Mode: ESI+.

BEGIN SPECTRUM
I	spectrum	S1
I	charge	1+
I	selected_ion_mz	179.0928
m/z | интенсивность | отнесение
81.0453 | 7 | C4H5N2+ (loss of C4H6N2O)
95.0608 | 24 | C5H7N2+ (loss of C3H4N2O)
96.0561 | 9 | C4H6N3+ (loss of C4H5NO)
97.0765 | 15 | C5H9N2+ (loss of C3H2N2O)
110.0716 | 19 | C5H8N3+ (loss of C3H3NO)
111.0919 | 10 | C6H11N2+ (loss of C2N2O)
112.0873 | 15 | C5H10N3+ (loss of C3HNO)
116.9721 | 12 | 
119.0494 | 12 | 
120.0561 | 8 | C6H6N3+ (loss of C2H5NO)
121.0760 | 7 | C7H9N2+ (loss of CH2N2O)
122.0715 | 11 | C6H8N3+ (loss of C2H3NO)
136.0869 | 24 | C7H10N3+ (loss of HNCO)
137.0821 | 100 | C6H9N4+ (loss of C2H2O)
137.1061 | 9 | 
138.0864 | 7 | 
138.1024 | 26 | 
139.0612 | 7 | C5H7N4O+ (loss of C3H4)
139.0976 | 11 | 
161.0818 | 8 | C8H9N4+ (loss of H2O)
162.1024 | 11 | 
179.0928 | 22 | C8H11N4O+ precursor
END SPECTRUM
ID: Likely formula C8H10N4O ([M+H]+, ion C8H11N4O+). Estimated probability 0.83. Elutes at 7.2 min.

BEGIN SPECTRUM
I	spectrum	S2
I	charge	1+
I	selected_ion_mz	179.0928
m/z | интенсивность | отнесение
81.0452 | 6 | C4H5N2+ (loss of C4H6N2O)
95.0608 | 26 | C5H7N2+ (loss of C3H4N2O)
96.0559 | 8 | C4H6N3+ (loss of C4H5NO)
97.0765 | 10 | C5H9N2+ (loss of C3H2N2O)
110.0716 | 18 | C5H8N3+ (loss of C3H3NO)
111.0919 | 8 | C6H11N2+ (loss of C2N2O)
112.0873 | 12 | C5H10N3+ (loss of C3HNO)
116.9721 | 9 | 
119.0492 | 7 | 
120.0560 | 6 | C6H6N3+ (loss of C2H5NO)
122.0714 | 10 | C6H8N3+ (loss of C2H3NO)
136.0869 | 18 | C7H10N3+ (loss of HNCO)
137.0821 | 100 | C6H9N4+ (loss of C2H2O)
137.1055 | 6 | 
138.0670 | 5 | C6H8N3O+ (loss of C2H3N)
138.0859 | 7 | 
138.1023 | 20 | 
139.0613 | 6 | C5H7N4O+ (loss of C3H4)
139.0977 | 11 | 
161.0819 | 6 | C8H9N4+ (loss of H2O)
162.1025 | 8 | 
179.0929 | 20 | C8H11N4O+ precursor
END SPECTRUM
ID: Likely formula C8H10N4O ([M+H]+, ion C8H11N4O+). Estimated probability 0.83. Elutes at 7.1 min.

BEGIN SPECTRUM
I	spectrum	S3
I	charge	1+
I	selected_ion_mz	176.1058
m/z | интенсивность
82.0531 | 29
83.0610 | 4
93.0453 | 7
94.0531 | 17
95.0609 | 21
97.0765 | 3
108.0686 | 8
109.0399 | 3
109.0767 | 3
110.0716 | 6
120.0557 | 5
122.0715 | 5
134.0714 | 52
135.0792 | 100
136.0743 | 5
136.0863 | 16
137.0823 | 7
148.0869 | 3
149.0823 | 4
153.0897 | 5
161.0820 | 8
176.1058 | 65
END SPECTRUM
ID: Small ions: 161.0820 C8H9N4+, 137.0823 C6H9N4+, 134.0714 C7H8N3+, 120.0557 C6H6N3+, 110.0716 C5H8N3+. Elutes at 6.7 min.

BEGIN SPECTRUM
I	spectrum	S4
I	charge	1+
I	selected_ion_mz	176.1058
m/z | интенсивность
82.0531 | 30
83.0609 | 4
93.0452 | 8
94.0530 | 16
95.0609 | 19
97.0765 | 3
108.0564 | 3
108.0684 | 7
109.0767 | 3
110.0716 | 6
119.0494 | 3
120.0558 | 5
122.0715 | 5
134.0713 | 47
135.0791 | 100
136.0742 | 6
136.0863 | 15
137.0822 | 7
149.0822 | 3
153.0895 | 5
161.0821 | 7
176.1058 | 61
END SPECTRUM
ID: Small ions: 161.0821 C8H9N4+, 137.0822 C6H9N4+, 134.0713 C7H8N3+, 122.0715 C6H8N3+, 120.0558 C6H6N3+, 110.0716 C5H8N3+. Elutes at 7.0 min.

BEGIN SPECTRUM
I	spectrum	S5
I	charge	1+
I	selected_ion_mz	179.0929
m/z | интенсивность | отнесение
81.0453 | 7 | C4H5N2+ (loss of C4H6N2O)
83.0609 | 6 | C4H7N2+ (loss of C4H4N2O)
95.0608 | 22 | C5H7N2+ (loss of C3H4N2O)
96.0561 | 8 | C4H6N3+ (loss of C4H5NO)
97.0765 | 11 | C5H9N2+ (loss of C3H2N2O)
110.0716 | 16 | C5H8N3+ (loss of C3H3NO)
111.0920 | 7 | C6H11N2+ (loss of C2N2O)
112.0873 | 11 | C5H10N3+ (loss of C3HNO)
116.9721 | 8 | 
120.0558 | 7 | C6H6N3+ (loss of C2H5NO)
122.0715 | 10 | C6H8N3+ (loss of C2H3NO)
136.0869 | 17 | C7H10N3+ (loss of HNCO)
137.0821 | 100 | C6H9N4+ (loss of C2H2O)
137.1054 | 5 | 
138.0673 | 5 | C6H8N3O+ (loss of C2H3N)
138.0860 | 7 | 
138.1024 | 17 | 
139.0614 | 7 | C5H7N4O+ (loss of C3H4)
139.0977 | 10 | 
161.0821 | 7 | C8H9N4+ (loss of H2O)
162.1024 | 7 | 
179.0927 | 21 | C8H11N4O+ precursor
END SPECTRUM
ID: Likely formula C8H10N4O ([M+H]+, ion C8H11N4O+). Estimated probability 0.84. Elutes at 6.9 min.

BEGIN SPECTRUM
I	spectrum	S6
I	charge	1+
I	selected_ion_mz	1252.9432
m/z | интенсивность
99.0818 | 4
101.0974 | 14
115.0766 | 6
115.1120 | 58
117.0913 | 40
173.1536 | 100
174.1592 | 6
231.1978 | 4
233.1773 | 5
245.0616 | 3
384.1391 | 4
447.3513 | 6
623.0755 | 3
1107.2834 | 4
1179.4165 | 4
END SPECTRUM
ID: Small ions: 173.1536 C10H21O2+, 117.0913 C6H13O2+, 115.1120 C7H15O+. Elutes at 6.8 min.

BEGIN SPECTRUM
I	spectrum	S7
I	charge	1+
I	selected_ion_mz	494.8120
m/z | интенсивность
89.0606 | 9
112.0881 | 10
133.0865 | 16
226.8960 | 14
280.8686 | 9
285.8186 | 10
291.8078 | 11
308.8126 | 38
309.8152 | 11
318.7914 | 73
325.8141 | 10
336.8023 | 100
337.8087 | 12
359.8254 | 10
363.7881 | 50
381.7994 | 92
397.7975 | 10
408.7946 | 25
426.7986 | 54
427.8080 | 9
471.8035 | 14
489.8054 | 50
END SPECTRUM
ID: Reads as inorganic or metal-containing ion. Estimated probability 0.80. Elutes at 7.1 min.

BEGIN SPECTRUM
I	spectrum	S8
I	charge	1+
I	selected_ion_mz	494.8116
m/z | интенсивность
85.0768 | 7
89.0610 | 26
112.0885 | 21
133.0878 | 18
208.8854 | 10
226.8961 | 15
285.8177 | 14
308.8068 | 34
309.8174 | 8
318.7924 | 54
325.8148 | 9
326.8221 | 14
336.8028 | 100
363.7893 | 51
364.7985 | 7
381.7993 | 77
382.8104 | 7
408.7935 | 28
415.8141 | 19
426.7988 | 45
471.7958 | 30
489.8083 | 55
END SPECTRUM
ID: Reads as inorganic or metal-containing ion. Estimated probability 0.80. Elutes at 6.9 min.

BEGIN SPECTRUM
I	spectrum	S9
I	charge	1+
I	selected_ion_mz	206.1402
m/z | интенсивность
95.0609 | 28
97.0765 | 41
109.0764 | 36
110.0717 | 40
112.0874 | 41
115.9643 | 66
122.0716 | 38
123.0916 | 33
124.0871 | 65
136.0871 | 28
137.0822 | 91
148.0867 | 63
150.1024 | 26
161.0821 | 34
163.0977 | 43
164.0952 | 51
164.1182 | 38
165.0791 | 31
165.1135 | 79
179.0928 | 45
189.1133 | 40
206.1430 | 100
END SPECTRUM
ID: Neutral losses: NH3 to 189.1133, C2H7N to 161.0821. Small ions: 165.1135 C8H13N4+, 164.1182 C9H14N3+, 163.0977 C8H11N4+, 161.0821 C8H9N4+, 150.1024 C8H12N3+, 148.0867 C8H10N3+, 137.0822 C6H9N4+, 136.0871 C7H10N3+, 124.0871 C6H10N3+, 122.0716 C6H8N3+, 109.0764 C6H9N2+, 97.0765 C5H9N2+, 95.0609 C5H7N2+. Elutes at 7.1 min.

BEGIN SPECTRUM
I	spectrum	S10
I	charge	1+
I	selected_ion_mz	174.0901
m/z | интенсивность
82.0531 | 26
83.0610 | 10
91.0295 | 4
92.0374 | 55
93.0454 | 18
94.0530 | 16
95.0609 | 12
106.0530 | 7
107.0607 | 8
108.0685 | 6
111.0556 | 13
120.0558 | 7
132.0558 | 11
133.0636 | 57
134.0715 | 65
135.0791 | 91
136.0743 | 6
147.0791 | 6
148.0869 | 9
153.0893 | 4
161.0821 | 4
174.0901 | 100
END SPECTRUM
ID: Small ions: 134.0715 C7H8N3+, 132.0558 C7H6N3+, 120.0558 C6H6N3+, 107.0607 C6H7N2+. Elutes at 6.9 min.

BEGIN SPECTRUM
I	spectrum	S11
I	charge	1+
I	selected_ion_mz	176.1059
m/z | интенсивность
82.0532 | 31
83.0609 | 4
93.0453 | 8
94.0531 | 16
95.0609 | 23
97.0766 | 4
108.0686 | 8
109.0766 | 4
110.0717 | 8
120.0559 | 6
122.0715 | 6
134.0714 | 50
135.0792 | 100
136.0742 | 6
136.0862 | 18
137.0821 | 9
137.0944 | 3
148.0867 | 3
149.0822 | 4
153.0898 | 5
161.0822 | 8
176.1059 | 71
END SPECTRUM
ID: Small ions: 161.0822 C8H9N4+, 137.0821 C6H9N4+, 134.0714 C7H8N3+, 122.0715 C6H8N3+, 120.0559 C6H6N3+. Elutes at 6.8 min.

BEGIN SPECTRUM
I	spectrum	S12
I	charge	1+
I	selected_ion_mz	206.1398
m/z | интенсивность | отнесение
95.0608 | 40 | C5H7N2+
97.0764 | 39 | C5H9N2+
109.0764 | 30 | C6H9N2+ (loss of C4H7N3)
110.0716 | 37 | C5H8N3+ (loss of C5H8N2)
111.0933 | 27 | 
112.0873 | 34 | C5H10N3+ (loss of C5H6N2)
115.9643 | 54 | 
122.0716 | 43 | C6H8N3+ (loss of C4H8N2)
123.0920 | 26 | 
124.0872 | 52 | C6H10N3+ (loss of C4H6N2)
137.0821 | 100 | C6H9N4+ (loss of C4H7N)
138.1025 | 26 | C7H12N3+ (loss of C3H4N2)
148.0869 | 54 | C8H10N3+ (loss of C2H6N2)
161.0821 | 38 | C8H9N4+ (loss of C2H7N)
163.0978 | 50 | C8H11N4+ (loss of C2H5N)
164.0928 | 55 | C7H10N5+ (loss of C3H6)
164.1180 | 30 | C9H14N3+ (loss of CH2N2)
165.0789 | 36 | 
165.1136 | 75 | C8H13N4+ (loss of C2H3N)
179.0928 | 51 | 
189.1135 | 44 | C10H13N4+ (loss of NH3)
206.1398 | 90 | C10H16N5+ precursor
END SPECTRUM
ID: Ion formula probably C10H16N5+. Estimated probability 0.68. Elutes at 6.8 min.

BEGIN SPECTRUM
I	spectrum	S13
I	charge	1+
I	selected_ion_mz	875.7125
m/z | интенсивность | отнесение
81.0705 | 17 | C6H9+
83.0868 | 5 | 
87.0452 | 2 | 
93.0709 | 2 | C7H9+
95.0860 | 12 | C7H11+
97.1023 | 2 | 
107.0865 | 3 | C8H11+
109.1025 | 6 | 
117.0912 | 7 | C6H13O2+
121.1012 | 8 | C9H13+
123.1177 | 4 | C9H15+
135.1179 | 2 | 
137.1337 | 2 | 
175.1355 | 2 | 
573.4993 | 7 | C39H66NaO+
574.4996 | 4 | 
595.4694 | 14 | C37H64NaO4+
596.4813 | 6 | C39H64O4+•
599.5125 | 4 | 
621.4839 | 9 | C39H66NaO4+
622.4995 | 6 | 
875.7090 | 100 | C55H96NaO6+ precursor
END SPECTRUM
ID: Likely formula C55H96O6 ([M+Na]+, ion C55H96NaO6+). Estimated probability 0.97. Elutes at 7.2 min.

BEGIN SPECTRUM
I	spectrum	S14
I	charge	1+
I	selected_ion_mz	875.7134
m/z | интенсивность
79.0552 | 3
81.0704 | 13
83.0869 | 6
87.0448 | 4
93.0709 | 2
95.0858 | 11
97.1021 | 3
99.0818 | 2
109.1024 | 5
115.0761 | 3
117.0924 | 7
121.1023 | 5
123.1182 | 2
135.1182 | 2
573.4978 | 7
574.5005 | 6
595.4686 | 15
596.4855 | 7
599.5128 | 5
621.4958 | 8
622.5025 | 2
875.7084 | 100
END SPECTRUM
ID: Ion formula C55H96NaO6+; adduct and structure open. This scan alone may not settle the call. Elutes at 7.1 min.

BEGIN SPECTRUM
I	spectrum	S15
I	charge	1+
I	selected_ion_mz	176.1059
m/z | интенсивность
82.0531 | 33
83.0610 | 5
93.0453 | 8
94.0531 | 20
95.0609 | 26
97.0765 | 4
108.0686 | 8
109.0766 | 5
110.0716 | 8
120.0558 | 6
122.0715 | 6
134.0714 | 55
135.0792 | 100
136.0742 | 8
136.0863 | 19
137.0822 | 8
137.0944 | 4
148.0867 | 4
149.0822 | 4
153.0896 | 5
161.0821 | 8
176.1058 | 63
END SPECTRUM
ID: Small ions: 161.0821 C8H9N4+, 137.0822 C6H9N4+, 136.0863 C7H10N3+, 134.0714 C7H8N3+, 122.0715 C6H8N3+, 120.0558 C6H6N3+, 110.0716 C5H8N3+, 109.0766 C6H9N2+. Elutes at 6.9 min.

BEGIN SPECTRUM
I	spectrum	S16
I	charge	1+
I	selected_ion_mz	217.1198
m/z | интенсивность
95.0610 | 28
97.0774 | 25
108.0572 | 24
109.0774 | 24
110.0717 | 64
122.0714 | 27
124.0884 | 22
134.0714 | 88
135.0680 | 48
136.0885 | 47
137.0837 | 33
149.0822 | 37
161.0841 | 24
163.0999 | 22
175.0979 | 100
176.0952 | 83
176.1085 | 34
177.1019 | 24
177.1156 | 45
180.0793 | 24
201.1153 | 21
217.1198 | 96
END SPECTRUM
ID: Ion formula probably C10H13N6+. This scan alone may not settle the call. Elutes at 6.7 min.

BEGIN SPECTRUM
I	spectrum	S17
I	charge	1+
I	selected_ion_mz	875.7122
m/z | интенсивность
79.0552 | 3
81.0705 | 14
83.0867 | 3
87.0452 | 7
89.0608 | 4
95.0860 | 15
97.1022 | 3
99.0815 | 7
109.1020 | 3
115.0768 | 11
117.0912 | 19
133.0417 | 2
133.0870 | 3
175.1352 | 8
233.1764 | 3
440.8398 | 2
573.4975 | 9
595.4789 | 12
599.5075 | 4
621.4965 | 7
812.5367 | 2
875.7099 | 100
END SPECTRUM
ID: Ion formula C55H96NaO6+; adduct and structure open. This ion alone may not settle the call. Elutes at 7.0 min.

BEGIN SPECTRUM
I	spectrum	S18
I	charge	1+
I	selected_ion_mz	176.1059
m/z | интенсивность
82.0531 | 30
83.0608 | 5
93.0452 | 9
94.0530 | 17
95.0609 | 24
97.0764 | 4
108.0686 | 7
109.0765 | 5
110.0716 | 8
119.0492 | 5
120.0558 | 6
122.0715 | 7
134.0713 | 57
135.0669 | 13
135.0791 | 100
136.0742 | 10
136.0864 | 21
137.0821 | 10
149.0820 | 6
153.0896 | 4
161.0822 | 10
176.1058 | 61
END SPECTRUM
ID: Small ions: 161.0822 C8H9N4+, 149.0820 C7H9N4+, 137.0821 C6H9N4+, 136.0864 C7H10N3+, 134.0713 C7H8N3+, 122.0715 C6H8N3+, 120.0558 C6H6N3+, 110.0716 C5H8N3+. Elutes at 7.2 min.

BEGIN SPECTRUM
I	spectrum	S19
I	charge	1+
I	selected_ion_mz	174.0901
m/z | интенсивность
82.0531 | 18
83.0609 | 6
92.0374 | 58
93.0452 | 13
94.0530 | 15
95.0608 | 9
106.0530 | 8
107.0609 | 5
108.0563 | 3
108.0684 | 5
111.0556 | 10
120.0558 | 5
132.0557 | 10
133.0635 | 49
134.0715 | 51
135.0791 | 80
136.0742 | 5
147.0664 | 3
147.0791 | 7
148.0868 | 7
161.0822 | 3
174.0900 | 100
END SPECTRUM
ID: Small ions: 134.0715 C7H8N3+, 132.0557 C7H6N3+, 120.0558 C6H6N3+, 107.0609 C6H7N2+. Elutes at 6.7 min.

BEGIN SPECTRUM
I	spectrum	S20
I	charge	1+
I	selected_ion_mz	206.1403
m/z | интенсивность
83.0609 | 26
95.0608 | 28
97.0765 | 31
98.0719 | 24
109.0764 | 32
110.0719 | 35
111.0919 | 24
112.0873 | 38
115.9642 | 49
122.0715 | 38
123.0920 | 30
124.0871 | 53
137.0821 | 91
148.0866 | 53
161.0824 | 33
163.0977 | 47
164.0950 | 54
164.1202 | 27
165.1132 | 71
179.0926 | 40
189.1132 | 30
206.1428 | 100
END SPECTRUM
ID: Neutral losses: NH3 to 189.1132, C2H7N to 161.0824. Small ions: 163.0977 C8H11N4+, 161.0824 C8H9N4+, 148.0866 C8H10N3+, 137.0821 C6H9N4+, 124.0871 C6H10N3+, 122.0715 C6H8N3+, 112.0873 C5H10N3+, 111.0919 C6H11N2+, 109.0764 C6H9N2+, 97.0765 C5H9N2+, 95.0608 C5H7N2+, 83.0609 C4H7N2+. Elutes at 7.0 min.

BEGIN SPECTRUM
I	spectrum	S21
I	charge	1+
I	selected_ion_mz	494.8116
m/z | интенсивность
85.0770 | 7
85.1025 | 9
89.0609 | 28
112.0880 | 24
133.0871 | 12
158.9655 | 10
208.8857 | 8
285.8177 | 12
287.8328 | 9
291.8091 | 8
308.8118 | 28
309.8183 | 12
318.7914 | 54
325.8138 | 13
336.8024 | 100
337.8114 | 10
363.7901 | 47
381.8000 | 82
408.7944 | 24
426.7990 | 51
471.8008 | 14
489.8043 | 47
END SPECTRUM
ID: Reads as inorganic or metal-containing ion. Estimated probability 0.80. Elutes at 7.0 min.

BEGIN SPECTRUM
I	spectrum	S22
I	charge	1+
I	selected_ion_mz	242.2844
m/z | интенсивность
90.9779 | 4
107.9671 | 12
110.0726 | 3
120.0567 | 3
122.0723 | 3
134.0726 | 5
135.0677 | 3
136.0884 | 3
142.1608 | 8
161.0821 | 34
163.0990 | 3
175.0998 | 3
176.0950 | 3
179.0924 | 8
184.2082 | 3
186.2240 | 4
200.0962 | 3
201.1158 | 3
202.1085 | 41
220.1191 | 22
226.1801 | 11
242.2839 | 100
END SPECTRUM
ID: Ion formula probably C16H36N+. Some main peaks are unassigned, so the spectrum may be mixed. Elutes at 7.1 min.

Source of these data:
Listed for the study as a whole: Homo sapiens, environmental samples
Mass spectrometer: Orbitrap (Q-Exactive)
Study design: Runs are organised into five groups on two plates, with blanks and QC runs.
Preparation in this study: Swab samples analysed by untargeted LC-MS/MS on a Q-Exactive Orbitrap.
Material: swab
